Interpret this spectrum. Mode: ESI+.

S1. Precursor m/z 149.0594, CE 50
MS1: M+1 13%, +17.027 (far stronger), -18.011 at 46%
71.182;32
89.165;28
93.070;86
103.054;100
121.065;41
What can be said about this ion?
C9H9O2+; most likely C9H8O2 as [M+H]+. No structure assigned. Retention 295 s.
Ranked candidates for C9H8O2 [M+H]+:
3-Isochromanone, O=C1Cc2ccccc2CO1 (0.14)
something else (0.86)
Peak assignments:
121.065 C8H9O+
103.054 C8H7+
93.070 C7H9+

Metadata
Organism or sample type: Homo sapiens (uninfected)
Instrument: Thermo Orbitrap Exploris 240
Sample: health: uninfected; dose: 41 µM; time: 12 h; material: red blood cells; chromatography: HILIC; Atlantis Premier BEH Z-HILIC (100 x 2.1mm, 1.7um)
Project: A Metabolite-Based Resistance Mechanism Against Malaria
